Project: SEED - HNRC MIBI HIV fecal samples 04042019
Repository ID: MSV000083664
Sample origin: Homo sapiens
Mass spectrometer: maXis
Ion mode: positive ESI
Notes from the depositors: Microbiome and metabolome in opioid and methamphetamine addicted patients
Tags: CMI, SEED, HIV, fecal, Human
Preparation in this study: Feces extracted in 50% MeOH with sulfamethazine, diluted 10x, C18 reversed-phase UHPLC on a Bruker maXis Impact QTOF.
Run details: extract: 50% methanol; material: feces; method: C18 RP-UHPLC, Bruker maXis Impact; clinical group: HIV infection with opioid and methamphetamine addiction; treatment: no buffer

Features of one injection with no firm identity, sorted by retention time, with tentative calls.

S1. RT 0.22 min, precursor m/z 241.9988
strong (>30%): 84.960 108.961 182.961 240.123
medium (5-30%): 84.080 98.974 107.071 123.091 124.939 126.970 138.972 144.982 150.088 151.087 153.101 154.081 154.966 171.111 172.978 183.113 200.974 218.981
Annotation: Likely inorganic or metal-containing ion. This scan alone may not settle the call. Confidence 0.74.

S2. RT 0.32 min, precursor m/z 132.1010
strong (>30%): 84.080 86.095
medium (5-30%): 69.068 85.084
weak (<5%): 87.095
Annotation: C6H14NO2+; most likely C6H13NO2 as [M+H]+. No structure assigned. Confidence 0.85.
Ranked candidates for C6H13NO2 [M+H]+: N-Methylvaline, CNC(C(=O)O)C(C)C, p=9%; Leucine, CC(C)CC(N)C(=O)O, p=8%; none of these, p=83%
Peak assignments: 86.095: C5H12N+ loss of CH2O2; 84.080: C5H10N+ loss of CH4O2; 69.068: C5H9+ loss of CH5NO2

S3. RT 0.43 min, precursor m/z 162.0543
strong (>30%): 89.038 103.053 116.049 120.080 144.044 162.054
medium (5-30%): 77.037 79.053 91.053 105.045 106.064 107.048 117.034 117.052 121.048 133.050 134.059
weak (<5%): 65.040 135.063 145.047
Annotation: C9H8NO2+; most likely C9H7NO2 as [M+H]+. No structure assigned. Confidence 0.75.
Ranked candidates for C9H7NO2 [M+H]+: 2,8-Quinolinediol, O=c1ccc2cccc(O)c2[nH]1, p=7%; Jineol, Oc1cnc2c(O)cccc2c1, p=7%; none of these, p=86%
Peak assignments: 162.054: C9H8NO2+ (precursor); 144.044: C9H6NO+ loss of H2O; 134.059: C8H8NO+ loss of CO; 116.049: C8H6N+ loss of CH2O2; 107.048: C7H7O+ loss of C2HNO; 106.064: C7H8N+ loss of C2O2; 103.053: C8H7+ loss of CHNO2; 91.053: C7H7+ loss of C2HNO2; 89.038: C7H5+ loss of C2H3NO2; 79.053: C6H7+ loss of C3HNO2; 77.037: C6H5+ loss of C3H3NO2

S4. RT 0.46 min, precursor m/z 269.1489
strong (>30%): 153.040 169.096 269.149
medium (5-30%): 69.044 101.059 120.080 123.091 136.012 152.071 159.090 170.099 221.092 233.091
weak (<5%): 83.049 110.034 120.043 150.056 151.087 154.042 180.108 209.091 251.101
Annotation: Best ion formula, uncertain: C13H21N2O4+. This scan alone may not settle the call. Confidence 0.71.
Peak assignments: 269.149: C13H21N2O4+ (precursor); 221.092: C11H13N2O3+ loss of C2H8O; 209.091: C10H13N2O3+ loss of C3H8O; 169.096: C8H13N2O2+; 159.090: C10H11N2+; 152.071: C8H10NO2+; 151.087: C8H11N2O+; 123.091: C7H11N2+; 120.080: C8H10N+; 120.043: C7H6NO+; 101.059: C5H9O2+; 83.049: C5H7O+; 69.044: C3H5N2+

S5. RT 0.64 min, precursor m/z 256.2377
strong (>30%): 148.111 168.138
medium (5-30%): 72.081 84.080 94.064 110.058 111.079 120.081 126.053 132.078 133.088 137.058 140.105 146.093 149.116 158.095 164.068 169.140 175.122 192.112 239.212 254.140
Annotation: Small ions: 84.080 C5H10N+, 72.081 C4H10N+. Often a marker: 84.080 (lysine or pipecolate immonium); isomers are possible. Ranked ion formulas (unconfirmed): C14H30N3O+ (score 0.31, explains 46%). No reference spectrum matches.

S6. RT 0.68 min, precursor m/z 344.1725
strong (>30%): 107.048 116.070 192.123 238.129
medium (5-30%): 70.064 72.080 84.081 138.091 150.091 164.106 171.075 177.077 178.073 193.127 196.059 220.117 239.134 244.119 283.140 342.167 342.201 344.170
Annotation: Small ions: 116.070 C5H10NO2+, 84.081 C5H10N+, 72.080 C4H10N+, 70.064 C4H8N+. Ranked ion formulas (unconfirmed): C15H27N3O4P+ (score 0.09, explains 85%). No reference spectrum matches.

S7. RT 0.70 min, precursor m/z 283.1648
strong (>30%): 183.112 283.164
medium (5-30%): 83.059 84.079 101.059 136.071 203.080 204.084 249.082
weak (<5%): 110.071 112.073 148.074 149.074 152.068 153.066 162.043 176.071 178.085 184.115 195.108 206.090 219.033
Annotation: Small ions: 84.079 C5H10N+. Ranked ion formulas (unconfirmed): C14H23N2O4+ (score 0.42, explains 63%). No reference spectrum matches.

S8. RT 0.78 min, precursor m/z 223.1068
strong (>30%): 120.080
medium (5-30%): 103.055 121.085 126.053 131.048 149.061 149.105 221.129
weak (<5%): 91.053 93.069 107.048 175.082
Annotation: [M+H]+ of C11H14N2O3; probably Glycyl-phenylalanine, NCC(=O)NC(Cc1ccccc1)C(=O)O or a near isomer. Likely class: Carboxylic acids and derivatives. Confidence 0.80.
Ranked candidates for C11H14N2O3 [M+H]+: Glycyl-phenylalanine, NCC(=O)NC(Cc1ccccc1)C(=O)O, p=80%; none of these, p=20%
Peak assignments: 149.105: C9H13N2+ loss of C2H2O3; 131.048: C9H7O+ loss of C2H8N2O2; 126.053: C6H8NO2+ loss of C5H7NO; 120.080: C8H10N+; 107.048: C7H7O+; 103.055: C8H7+; 93.069: C7H9+; 91.053: C7H7+
